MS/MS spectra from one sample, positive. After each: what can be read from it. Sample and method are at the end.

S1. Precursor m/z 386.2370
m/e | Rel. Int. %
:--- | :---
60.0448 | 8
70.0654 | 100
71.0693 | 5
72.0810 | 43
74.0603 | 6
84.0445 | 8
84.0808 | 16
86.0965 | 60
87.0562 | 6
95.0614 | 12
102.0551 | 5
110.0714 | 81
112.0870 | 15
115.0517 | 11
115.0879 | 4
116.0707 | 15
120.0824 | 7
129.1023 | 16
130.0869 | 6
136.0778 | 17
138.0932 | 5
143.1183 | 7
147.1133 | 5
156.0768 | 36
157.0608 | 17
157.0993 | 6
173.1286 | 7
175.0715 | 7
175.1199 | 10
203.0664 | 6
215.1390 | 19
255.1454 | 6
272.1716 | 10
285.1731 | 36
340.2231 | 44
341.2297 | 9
By mass alone: 130.0869 C6H12NO2+, 116.0707 C5H10NO2+, 102.0551 C4H8NO2+, 95.0614 C5H7N2+, 87.0562 C3H7N2O+, 86.0965 C5H12N+, 84.0808 C5H10N+, 84.0445 C4H6NO+, 74.0603 C3H8NO+, 72.0810 C4H10N+, 70.0654 C4H8N+, 60.0448 C2H6NO+. Retention 1.8 min.

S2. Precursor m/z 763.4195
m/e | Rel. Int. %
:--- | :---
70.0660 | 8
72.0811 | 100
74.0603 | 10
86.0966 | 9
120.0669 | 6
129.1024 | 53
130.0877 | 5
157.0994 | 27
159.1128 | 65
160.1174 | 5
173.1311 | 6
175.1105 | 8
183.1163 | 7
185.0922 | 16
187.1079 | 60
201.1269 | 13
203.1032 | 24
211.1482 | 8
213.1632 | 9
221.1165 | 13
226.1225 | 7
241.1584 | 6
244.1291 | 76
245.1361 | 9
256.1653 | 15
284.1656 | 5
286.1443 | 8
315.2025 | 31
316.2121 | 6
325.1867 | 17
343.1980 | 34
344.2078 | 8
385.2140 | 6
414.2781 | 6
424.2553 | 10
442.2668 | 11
By mass alone: 86.0966 C5H12N+, 74.0603 C3H8NO+, 72.0811 C4H10N+, 70.0660 C4H8N+. Retention 2.0 min.

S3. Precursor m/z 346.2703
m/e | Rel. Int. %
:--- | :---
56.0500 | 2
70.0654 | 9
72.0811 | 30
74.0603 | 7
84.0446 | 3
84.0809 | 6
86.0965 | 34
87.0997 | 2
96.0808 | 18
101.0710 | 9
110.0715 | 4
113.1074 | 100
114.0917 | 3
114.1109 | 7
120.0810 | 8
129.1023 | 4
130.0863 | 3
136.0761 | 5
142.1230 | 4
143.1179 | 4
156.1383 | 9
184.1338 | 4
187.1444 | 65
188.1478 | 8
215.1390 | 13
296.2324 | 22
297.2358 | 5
By mass alone: 120.0810 C8H10N+, 113.1074 C6H13N2+, 101.0710 C4H9N2O+, 96.0808 C6H10N+, 86.0965 C5H12N+, 84.0809 C5H10N+, 74.0603 C3H8NO+, 72.0811 C4H10N+, 70.0654 C4H8N+. Tentative formulas, best first: C17H36N3O4+ (90% of fragment height). Retention 2.2 min.

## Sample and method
Organism: Mus musculus
Acquired on: Q-Exactive
Preparation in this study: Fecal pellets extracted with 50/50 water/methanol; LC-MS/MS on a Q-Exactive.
Sample metadata: medium: high-fat diet; dose: 8 weeks; extract: 50/50 water/methanol; latitude and longitude as deposited: 32.84 N, 117.26 W; time: collection 4; material: feces; genotype: LDLR knockout; treatment: room air control; cage: 4; setting: On counter
Dataset: Mouse Fecal Metabolites
Repository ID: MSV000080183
